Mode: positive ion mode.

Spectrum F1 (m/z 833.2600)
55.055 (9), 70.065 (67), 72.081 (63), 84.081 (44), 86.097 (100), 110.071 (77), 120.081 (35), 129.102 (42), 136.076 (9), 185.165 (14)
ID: Low-mass fragments fit 136.076 C8H10NO+, 129.102 C6H13N2O+, 120.081 C8H10N+, 110.071 C5H8N3+, 86.097 C5H12N+, 84.081 C5H10N+, 72.081 C4H10N+, 70.065 C4H8N+, 55.055 C4H7+. Commonly read as 120.081 (phenylalanine immonium), 110.071 (histidine immonium), 86.097 (leucine or isoleucine immonium), though other structures fit. Formula: undetermined. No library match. Eluted at 268 s.

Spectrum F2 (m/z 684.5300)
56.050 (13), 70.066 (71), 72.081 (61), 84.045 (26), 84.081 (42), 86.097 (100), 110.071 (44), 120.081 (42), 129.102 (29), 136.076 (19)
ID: Low-mass fragments fit 136.076 C8H10NO+, 129.102 C6H13N2O+, 120.081 C8H10N+, 110.071 C5H8N3+, 86.097 C5H12N+, 84.081 C5H10N+, 84.045 C4H6NO+, 72.081 C4H10N+, 70.066 C4H8N+, 56.050 C3H6N+. Commonly read as 136.076 (tyrosine immonium), 120.081 (phenylalanine immonium), 110.071 (histidine immonium), though other structures fit. Formula: undetermined. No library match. Eluted at 274 s.

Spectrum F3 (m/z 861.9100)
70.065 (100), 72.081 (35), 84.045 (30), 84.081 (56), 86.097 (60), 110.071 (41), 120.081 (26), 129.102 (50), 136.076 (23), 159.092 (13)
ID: Low-mass fragments fit 159.092 C10H11N2+, 136.076 C8H10NO+, 129.102 C6H13N2O+, 120.081 C8H10N+, 110.071 C5H8N3+, 86.097 C5H12N+, 84.081 C5H10N+, 84.045 C4H6NO+, 72.081 C4H10N+, 70.065 C4H8N+. Commonly read as 136.076 (tyrosine immonium), 120.081 (phenylalanine immonium), 110.071 (histidine immonium), though other structures fit. Formula: undetermined. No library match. Eluted at 275 s.

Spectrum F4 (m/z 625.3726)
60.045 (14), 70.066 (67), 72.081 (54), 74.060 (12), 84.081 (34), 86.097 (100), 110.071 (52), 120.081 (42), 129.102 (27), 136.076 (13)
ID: Low-mass fragments fit 136.076 C8H10NO+, 129.102 C6H13N2O+, 120.081 C8H10N+, 110.071 C5H8N3+, 86.097 C5H12N+, 84.081 C5H10N+, 74.060 C3H8NO+, 72.081 C4H10N+, 70.066 C4H8N+, 60.045 C2H6NO+. Commonly read as 120.081 (phenylalanine immonium), 110.071 (histidine immonium), 86.097 (leucine or isoleucine immonium), though other structures fit. Formula: undetermined. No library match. Eluted at 278 s.

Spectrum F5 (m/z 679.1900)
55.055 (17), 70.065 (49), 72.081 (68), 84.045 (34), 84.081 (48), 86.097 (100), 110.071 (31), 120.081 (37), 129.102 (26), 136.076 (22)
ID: Low-mass fragments fit 136.076 C8H10NO+, 129.102 C6H13N2O+, 120.081 C8H10N+, 110.071 C5H8N3+, 86.097 C5H12N+, 84.081 C5H10N+, 84.045 C4H6NO+, 72.081 C4H10N+, 70.065 C4H8N+, 55.055 C4H7+. Commonly read as 136.076 (tyrosine immonium), 120.081 (phenylalanine immonium), 110.071 (histidine immonium), though other structures fit. Candidate ion formulas, none certain: C33H35N4O8S2+, score 0.11. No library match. Eluted at 280 s.

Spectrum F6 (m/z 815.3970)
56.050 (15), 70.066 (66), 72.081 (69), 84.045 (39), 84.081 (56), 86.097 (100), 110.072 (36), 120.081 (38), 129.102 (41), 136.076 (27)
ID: Low-mass fragments fit 136.076 C8H10NO+, 129.102 C6H13N2O+, 120.081 C8H10N+, 110.072 C5H8N3+, 86.097 C5H12N+, 84.081 C5H10N+, 84.045 C4H6NO+, 72.081 C4H10N+, 70.066 C4H8N+, 56.050 C3H6N+. Commonly read as 136.076 (tyrosine immonium), 120.081 (phenylalanine immonium), 110.072 (histidine immonium), though other structures fit. Formula: undetermined. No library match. Eluted at 292 s.

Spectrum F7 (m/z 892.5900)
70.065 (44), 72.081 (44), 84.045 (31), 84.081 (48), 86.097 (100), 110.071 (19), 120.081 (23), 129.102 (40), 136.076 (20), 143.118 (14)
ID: Low-mass fragments fit 143.118 C7H15N2O+, 136.076 C8H10NO+, 129.102 C6H13N2O+, 120.081 C8H10N+, 110.071 C5H8N3+, 86.097 C5H12N+, 84.081 C5H10N+, 84.045 C4H6NO+, 72.081 C4H10N+, 70.065 C4H8N+. Commonly read as 136.076 (tyrosine immonium), 120.081 (phenylalanine immonium), 110.071 (histidine immonium), though other structures fit. Formula: undetermined. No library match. Eluted at 319 s.

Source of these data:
Species: Mus musculus
Acquired on: Q Exactive
Sample metadata: extract: methanol-water (1:1); method: reverse phase C18, positive ESI, Q Exactive; material: esophagus
Data set: ABX 3D Mouse Plates 1-16
Repository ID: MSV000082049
